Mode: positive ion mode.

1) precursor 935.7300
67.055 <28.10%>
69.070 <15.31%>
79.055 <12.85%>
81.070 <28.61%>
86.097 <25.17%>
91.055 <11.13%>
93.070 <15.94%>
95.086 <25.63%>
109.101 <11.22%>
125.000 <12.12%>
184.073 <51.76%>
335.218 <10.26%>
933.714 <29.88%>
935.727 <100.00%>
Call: By mass alone: 109.101 C8H13+, 95.086 C7H11+, 93.070 C7H9+, 91.055 C7H7+, 86.097 C5H12N+, 81.070 C6H9+, 79.055 C6H7+, 69.070 C5H9+, 67.055 C5H7+. Observed at 331 s.

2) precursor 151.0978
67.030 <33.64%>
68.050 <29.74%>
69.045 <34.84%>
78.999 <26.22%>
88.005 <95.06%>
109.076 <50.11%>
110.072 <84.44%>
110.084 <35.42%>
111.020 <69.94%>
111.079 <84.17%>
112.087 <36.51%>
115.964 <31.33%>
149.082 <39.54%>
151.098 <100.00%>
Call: Composition C7H11N4+; not identified further. Confidence 0.91. Observed at 333 s.
Peaks: m/z 151.098 C7H11N4+ precursor; m/z 112.087 C5H10N3+ loss of C2HN; m/z 110.072 C5H8N3+ loss of C2H3N; m/z 109.076 C6H9N2+ loss of CH2N2; m/z 69.045 C3H5N2+ loss of C4H6N2; m/z 68.050 C4H6N+ loss of C3H5N3; m/z 67.030 C3H3N2+ loss of C4H8N2

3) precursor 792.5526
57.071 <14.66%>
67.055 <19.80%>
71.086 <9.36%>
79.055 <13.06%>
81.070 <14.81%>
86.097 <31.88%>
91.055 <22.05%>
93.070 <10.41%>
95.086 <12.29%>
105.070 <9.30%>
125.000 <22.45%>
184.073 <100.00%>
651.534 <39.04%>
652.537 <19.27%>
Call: Tentative composition C45H79NO8P+. Likely class: Glycerophospholipids. Confidence 0.85. Observed at 321 s.
Peaks: m/z 184.073 C5H15NO4P+; m/z 125.000 C2H6O4P+; m/z 105.070 C8H9+; m/z 95.086 C7H11+; m/z 93.070 C7H9+; m/z 91.055 C7H7+; m/z 86.097 C5H12N+; m/z 81.070 C6H9+; m/z 79.055 C6H7+; m/z 71.086 C5H11+; m/z 67.055 C5H7+; m/z 57.071 C4H9+

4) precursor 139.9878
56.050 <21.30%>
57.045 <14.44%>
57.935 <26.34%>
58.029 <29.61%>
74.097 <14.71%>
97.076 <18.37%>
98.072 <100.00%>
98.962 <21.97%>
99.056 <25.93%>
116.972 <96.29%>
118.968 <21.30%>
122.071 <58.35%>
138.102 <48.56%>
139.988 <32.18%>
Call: Likely inorganic or metal-containing ion. This scan alone may not settle the call. Confidence 0.78. Observed at 332 s.

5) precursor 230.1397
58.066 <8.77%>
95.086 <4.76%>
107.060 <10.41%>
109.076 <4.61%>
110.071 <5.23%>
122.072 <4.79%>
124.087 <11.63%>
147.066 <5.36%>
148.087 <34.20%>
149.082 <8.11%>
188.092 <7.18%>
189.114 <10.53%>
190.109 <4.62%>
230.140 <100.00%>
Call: Tentative composition C12H16N5+. This scan alone may not settle the call. Confidence 0.81. Observed at 330 s.
Peaks: m/z 230.140 C12H16N5+ precursor; m/z 190.109 C9H12N5+ loss of C3H4; m/z 189.114 C10H13N4+ loss of C2H3N; m/z 149.082 C7H9N4+ loss of C5H7N; m/z 148.087 C8H10N3+ loss of C4H6N2; m/z 147.066 C7H7N4+ loss of C5H9N; m/z 124.087 C6H10N3+; m/z 122.072 C6H8N3+; m/z 110.071 C5H8N3+; m/z 109.076 C6H9N2+; m/z 107.060 C6H7N2+; m/z 95.086 C7H11+; m/z 58.066 C3H8N+

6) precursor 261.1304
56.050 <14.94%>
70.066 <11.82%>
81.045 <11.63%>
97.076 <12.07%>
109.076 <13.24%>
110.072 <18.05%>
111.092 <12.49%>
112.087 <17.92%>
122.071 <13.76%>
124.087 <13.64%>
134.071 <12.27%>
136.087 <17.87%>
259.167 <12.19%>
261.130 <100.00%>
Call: By mass alone: 136.087 C7H10N3+, 134.071 C7H8N3+, 124.087 C6H10N3+, 122.071 C6H8N3+, 111.092 C6H11N2+, 97.076 C5H9N2+, 56.050 C3H6N+. Formula candidates: C8H17N6O4+ (score 0.19, explains 81%). Observed at 325 s.

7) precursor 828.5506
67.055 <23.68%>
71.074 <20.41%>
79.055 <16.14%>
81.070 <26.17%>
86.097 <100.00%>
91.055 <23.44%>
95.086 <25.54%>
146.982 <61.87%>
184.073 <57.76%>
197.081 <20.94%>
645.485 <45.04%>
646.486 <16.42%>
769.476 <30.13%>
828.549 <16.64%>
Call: Likely formula C46H80NO8P ([M+Na]+, ion C46H80NNaO8P+). Likely class: Glycerophospholipids. Confidence 0.84. Observed at 324 s.
Peaks: m/z 828.549 C46H80NNaO8P+ precursor; m/z 197.081 C10H13O4+; m/z 146.982 C2H5NaO4P+; m/z 95.086 C7H11+; m/z 91.055 C7H7+; m/z 86.097 C5H12N+; m/z 81.070 C6H9+; m/z 79.055 C6H7+; m/z 67.055 C5H7+

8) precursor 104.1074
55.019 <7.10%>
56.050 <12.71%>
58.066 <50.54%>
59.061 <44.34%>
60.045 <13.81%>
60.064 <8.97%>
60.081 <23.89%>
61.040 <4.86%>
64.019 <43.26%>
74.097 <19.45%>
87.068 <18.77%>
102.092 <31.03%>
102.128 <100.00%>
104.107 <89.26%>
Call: Tentative composition C5H14NO+. May be an in-source fragment. Observed at 325 s.

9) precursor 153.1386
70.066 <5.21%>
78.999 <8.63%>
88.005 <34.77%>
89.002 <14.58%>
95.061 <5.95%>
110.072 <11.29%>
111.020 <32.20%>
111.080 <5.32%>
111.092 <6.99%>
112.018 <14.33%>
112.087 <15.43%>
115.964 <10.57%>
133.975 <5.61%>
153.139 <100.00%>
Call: Composition C9H17N2+; not identified further. This scan alone may not settle the call. Some main peaks are unassigned, so the spectrum may be mixed. Observed at 335 s.

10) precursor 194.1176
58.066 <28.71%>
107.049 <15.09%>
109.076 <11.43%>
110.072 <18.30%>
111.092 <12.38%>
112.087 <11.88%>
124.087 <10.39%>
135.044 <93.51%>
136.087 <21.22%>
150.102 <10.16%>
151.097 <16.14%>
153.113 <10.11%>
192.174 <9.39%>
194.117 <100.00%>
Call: Likely formula C11H15NO2 ([M+H]+, ion C11H16NO2+). Observed at 333 s.

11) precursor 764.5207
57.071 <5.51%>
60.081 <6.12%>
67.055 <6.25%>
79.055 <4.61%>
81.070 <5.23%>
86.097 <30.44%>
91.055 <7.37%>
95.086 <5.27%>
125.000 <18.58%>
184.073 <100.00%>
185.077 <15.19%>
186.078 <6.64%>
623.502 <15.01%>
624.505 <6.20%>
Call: Tentative composition C43H75NO8P+. Likely class: Glycerophospholipids. Confidence 0.76. Observed at 334 s.
Peaks: m/z 184.073 C5H15NO4P+; m/z 125.000 C2H6O4P+; m/z 95.086 C7H11+; m/z 91.055 C7H7+; m/z 86.097 C5H12N+; m/z 81.070 C6H9+; m/z 79.055 C6H7+; m/z 67.055 C5H7+; m/z 60.081 C3H10N+; m/z 57.071 C4H9+

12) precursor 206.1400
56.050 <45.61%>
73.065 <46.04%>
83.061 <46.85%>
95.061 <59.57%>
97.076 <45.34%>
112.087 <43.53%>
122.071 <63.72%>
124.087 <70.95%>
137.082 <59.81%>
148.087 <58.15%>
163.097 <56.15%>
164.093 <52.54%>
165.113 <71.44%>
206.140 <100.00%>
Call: Tentative composition C10H16N5+. Confidence 0.68. Observed at 321 s.
Peaks: m/z 206.140 C10H16N5+ precursor; m/z 165.113 C8H13N4+ loss of C2H3N; m/z 164.093 C7H10N5+ loss of C3H6; m/z 163.097 C8H11N4+ loss of C2H5N; m/z 148.087 C8H10N3+ loss of C2H6N2; m/z 137.082 C6H9N4+ loss of C4H7N; m/z 124.087 C6H10N3+ loss of C4H6N2; m/z 122.071 C6H8N3+ loss of C4H8N2; m/z 112.087 C5H10N3+ loss of C5H6N2; m/z 97.076 C5H9N2+; m/z 95.061 C5H7N2+; m/z 83.061 C4H7N2+; m/z 56.050 C3H6N+

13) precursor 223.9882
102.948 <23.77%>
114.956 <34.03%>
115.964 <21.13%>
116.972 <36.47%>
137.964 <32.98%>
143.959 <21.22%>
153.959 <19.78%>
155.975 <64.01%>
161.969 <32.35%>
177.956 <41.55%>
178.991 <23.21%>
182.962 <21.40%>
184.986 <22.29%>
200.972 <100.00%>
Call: Likely inorganic or metal-containing ion. Confidence 0.65. Observed at 330 s.

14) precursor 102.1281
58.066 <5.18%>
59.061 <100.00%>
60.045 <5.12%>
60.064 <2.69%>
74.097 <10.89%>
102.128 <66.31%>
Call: Composition C6H16N+; not identified further. Some main peaks are unassigned, so the spectrum may be mixed. Observed at 334 s.

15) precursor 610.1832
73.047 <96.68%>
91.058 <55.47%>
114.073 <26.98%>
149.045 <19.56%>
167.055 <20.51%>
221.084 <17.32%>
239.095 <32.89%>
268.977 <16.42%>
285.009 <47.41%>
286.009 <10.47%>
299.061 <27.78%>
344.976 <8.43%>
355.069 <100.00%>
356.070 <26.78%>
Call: Likely siloxane background ion. Confidence 0.95. Observed at 329 s.

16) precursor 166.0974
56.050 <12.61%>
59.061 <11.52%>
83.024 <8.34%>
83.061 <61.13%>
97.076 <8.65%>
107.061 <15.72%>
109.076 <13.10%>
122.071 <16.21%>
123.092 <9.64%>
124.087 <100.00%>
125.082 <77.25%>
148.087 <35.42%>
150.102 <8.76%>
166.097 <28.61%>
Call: Likely formula C8H11N3O ([M+H]+, ion C8H12N3O+). Confidence 0.85. Observed at 330 s.
Ranked candidates for C8H11N3O [M+H]+: N-(2,5-dimethylpyrimidin-4-yl)acetamide, CC(=O)Nc1nc(C)ncc1C (in silico): 0.09; CC(=O)Nc1cnc(C)nc1C (in silico): 0.04; CC(=O)Nc1nc(C)cnc1C (in silico): 0.04; none of these: 0.83
Peaks: m/z 166.097 C8H12N3O+ precursor; m/z 148.087 C8H10N3+ loss of H2O; m/z 124.087 C6H10N3+ loss of C2H2O; m/z 123.092 C7H11N2+ loss of HNCO; m/z 122.071 C6H8N3+ loss of C2H4O; m/z 109.076 C6H9N2+ loss of C2H3NO; m/z 107.061 C6H7N2+ loss of C2H5NO; m/z 97.076 C5H9N2+ loss of C3H3NO; m/z 83.061 C4H7N2+ loss of C4H5NO; m/z 83.024 C3H3N2O+ loss of C5H9N; m/z 59.061 C2H7N2+; m/z 56.050 C3H6N+

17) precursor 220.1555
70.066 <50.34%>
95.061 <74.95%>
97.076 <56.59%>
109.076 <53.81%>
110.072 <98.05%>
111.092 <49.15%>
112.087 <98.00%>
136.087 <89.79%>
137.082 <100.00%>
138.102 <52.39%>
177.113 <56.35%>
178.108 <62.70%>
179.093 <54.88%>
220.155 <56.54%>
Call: Tentative composition C11H18N5+. Confidence 0.52. Observed at 327 s.
Peaks: m/z 220.155 C11H18N5+ precursor; m/z 178.108 C8H12N5+ loss of C3H6; m/z 138.102 C7H12N3+ loss of C4H6N2; m/z 137.082 C6H9N4+ loss of C5H9N; m/z 136.087 C7H10N3+ loss of C4H8N2; m/z 112.087 C5H10N3+; m/z 111.092 C6H11N2+; m/z 110.072 C5H8N3+; m/z 109.076 C6H9N2+; m/z 97.076 C5H9N2+; m/z 95.061 C5H7N2+; m/z 70.066 C4H8N+

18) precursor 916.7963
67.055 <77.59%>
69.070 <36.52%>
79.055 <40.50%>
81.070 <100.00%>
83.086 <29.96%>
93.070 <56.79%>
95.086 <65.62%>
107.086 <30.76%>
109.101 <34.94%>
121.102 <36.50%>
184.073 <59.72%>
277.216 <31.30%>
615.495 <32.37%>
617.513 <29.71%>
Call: By mass alone: 121.102 C9H13+, 109.101 C8H13+, 107.086 C8H11+, 95.086 C7H11+, 93.070 C7H9+, 83.086 C6H11+, 81.070 C6H9+, 79.055 C6H7+, 69.070 C5H9+, 67.055 C5H7+. Observed at 324 s.

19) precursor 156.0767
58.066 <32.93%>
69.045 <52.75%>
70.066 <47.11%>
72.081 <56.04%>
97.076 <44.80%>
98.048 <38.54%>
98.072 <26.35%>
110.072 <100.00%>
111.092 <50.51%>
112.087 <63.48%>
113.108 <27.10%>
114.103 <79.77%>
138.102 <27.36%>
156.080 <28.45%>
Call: Tentatively histidine, NC(Cc1c[nH]cn1)C(=O)O (C6H9N3O2, [M+H]+). Confidence 0.60. Observed at 330 s.
Ranked candidates for C6H9N3O2 [M+H]+: histidine, NC(Cc1c[nH]cn1)C(=O)O: 0.60; none of these: 0.40
Peaks: m/z 112.087 C5H10N3+ loss of CO2; m/z 110.072 C5H8N3+ loss of CH2O2; m/z 98.072 C4H8N3+ loss of C2H2O2; m/z 97.076 C5H9N2+ loss of CHNO2; m/z 72.081 C4H10N+ loss of C2N2O2; m/z 70.066 C4H8N+ loss of C2H2N2O2; m/z 69.045 C3H5N2+ loss of C3H5NO2; m/z 58.066 C3H8N+ loss of C3H2N2O2

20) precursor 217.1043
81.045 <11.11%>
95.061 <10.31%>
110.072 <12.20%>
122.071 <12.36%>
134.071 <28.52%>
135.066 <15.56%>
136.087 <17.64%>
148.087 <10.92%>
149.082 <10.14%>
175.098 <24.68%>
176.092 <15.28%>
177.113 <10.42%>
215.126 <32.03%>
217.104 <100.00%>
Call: By mass alone: 136.087 C7H10N3+, 134.071 C7H8N3+, 122.071 C6H8N3+. Observed at 330 s.

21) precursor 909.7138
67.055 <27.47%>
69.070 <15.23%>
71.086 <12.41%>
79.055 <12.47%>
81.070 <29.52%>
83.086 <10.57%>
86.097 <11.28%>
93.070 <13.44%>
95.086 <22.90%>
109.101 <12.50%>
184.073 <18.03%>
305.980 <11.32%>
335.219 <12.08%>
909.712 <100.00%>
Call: By mass alone: 109.101 C8H13+, 95.086 C7H11+, 93.070 C7H9+, 86.097 C5H12N+, 83.086 C6H11+, 81.070 C6H9+, 79.055 C6H7+, 71.086 C5H11+, 69.070 C5H9+, 67.055 C5H7+. Observed at 328 s.

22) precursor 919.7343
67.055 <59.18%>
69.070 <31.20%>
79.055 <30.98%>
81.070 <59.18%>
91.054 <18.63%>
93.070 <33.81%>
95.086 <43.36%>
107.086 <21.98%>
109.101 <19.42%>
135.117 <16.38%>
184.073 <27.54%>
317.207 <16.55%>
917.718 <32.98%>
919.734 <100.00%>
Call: By mass alone: 135.117 C10H15+, 109.101 C8H13+, 107.086 C8H11+, 95.086 C7H11+, 93.070 C7H9+, 91.054 C7H7+, 81.070 C6H9+, 79.055 C6H7+, 69.070 C5H9+, 67.055 C5H7+. Observed at 318 s.

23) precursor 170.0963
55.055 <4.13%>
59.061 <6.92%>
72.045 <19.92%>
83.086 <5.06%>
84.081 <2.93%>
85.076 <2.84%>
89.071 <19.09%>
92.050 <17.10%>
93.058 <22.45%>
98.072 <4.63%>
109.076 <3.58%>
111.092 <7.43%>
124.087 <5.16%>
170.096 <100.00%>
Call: Composition C12H12N+; not identified further. Observed at 333 s.

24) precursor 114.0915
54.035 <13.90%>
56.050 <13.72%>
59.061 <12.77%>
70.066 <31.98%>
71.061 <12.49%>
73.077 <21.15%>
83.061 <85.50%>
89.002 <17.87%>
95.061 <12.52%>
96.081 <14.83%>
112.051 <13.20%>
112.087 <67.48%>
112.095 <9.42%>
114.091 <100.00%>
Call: Likely formula C6H11NO ([M+H]+, ion C6H12NO+). Some main peaks are unassigned, so the spectrum may be mixed. Observed at 333 s.

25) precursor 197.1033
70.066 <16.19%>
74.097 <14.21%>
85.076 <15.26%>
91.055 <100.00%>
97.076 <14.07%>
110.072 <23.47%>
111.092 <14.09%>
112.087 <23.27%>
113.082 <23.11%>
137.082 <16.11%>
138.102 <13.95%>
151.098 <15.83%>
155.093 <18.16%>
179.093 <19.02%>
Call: Likely formula C8H12N4O2 ([M+H]+, ion C8H13N4O2+). This scan alone may not settle the call. Confidence 0.72. Observed at 324 s.
Peaks: m/z 179.093 C8H11N4O+ loss of H2O; m/z 155.093 C6H11N4O+ loss of C2H2O; m/z 151.098 C7H11N4+ loss of CH2O2; m/z 138.102 C7H12N3+ loss of CHNO2; m/z 137.082 C6H9N4+ loss of C2H4O2; m/z 113.082 C4H9N4+ loss of C4H4O2; m/z 112.087 C5H10N3+ loss of C3H3NO2; m/z 111.092 C6H11N2+ loss of C2H2N2O2; m/z 110.072 C5H8N3+ loss of C3H5NO2; m/z 97.076 C5H9N2+; m/z 85.076 C4H9N2+; m/z 70.066 C4H8N+

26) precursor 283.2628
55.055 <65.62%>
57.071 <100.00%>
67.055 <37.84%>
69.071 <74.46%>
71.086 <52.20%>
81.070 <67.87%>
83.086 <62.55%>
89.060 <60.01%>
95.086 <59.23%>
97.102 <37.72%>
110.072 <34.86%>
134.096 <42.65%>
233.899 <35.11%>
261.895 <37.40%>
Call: Likely formula C18H34O2 ([M+H]+, ion C18H35O2+). Likely class: Fatty Acyls. Confidence 0.79. Observed at 322 s.
Peaks: m/z 97.102 C7H13+; m/z 95.086 C7H11+; m/z 83.086 C6H11+; m/z 81.070 C6H9+; m/z 71.086 C5H11+; m/z 69.071 C5H9+; m/z 67.055 C5H7+; m/z 57.071 C4H9+; m/z 55.055 C4H7+

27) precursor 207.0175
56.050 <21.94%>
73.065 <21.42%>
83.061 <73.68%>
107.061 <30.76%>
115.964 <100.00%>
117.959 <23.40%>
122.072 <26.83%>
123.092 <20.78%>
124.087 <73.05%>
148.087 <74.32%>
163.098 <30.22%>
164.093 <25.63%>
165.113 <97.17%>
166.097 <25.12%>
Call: Likely inorganic or metal-containing ion. This scan alone may not settle the call. Confidence 0.78. Observed at 332 s.

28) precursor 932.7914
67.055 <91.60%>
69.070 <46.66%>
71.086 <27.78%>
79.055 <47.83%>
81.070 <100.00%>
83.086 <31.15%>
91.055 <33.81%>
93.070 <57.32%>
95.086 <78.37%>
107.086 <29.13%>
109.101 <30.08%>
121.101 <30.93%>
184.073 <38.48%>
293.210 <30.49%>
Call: By mass alone: 121.101 C9H13+, 109.101 C8H13+, 107.086 C8H11+, 95.086 C7H11+, 93.070 C7H9+, 91.055 C7H7+, 83.086 C6H11+, 81.070 C6H9+, 79.055 C6H7+, 71.086 C5H11+, 69.070 C5H9+, 67.055 C5H7+. Observed at 321 s.

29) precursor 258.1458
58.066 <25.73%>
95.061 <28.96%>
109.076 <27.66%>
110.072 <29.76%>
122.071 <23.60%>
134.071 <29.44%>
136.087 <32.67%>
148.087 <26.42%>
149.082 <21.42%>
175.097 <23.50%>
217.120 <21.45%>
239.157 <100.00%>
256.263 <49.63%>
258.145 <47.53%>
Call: Tentative composition C12H16N7+. This ion alone may not settle the call. Confidence 0.68. Observed at 329 s.
Peaks: m/z 258.145 C12H16N7+ precursor; m/z 217.120 C10H13N6+ loss of C2H3N; m/z 175.097 C9H11N4+ loss of C3H5N3; m/z 149.082 C7H9N4+; m/z 148.087 C8H10N3+; m/z 136.087 C7H10N3+; m/z 134.071 C7H8N3+; m/z 122.071 C6H8N3+; m/z 110.072 C5H8N3+; m/z 109.076 C6H9N2+; m/z 95.061 C5H7N2+; m/z 58.066 C3H8N+

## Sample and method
Acquired on: Q Exactive
Preparation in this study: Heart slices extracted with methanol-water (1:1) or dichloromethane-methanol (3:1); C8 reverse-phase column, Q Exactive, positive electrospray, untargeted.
Run type: pooled QC
Method: C8 column, positive mode, Q Exactive
Project: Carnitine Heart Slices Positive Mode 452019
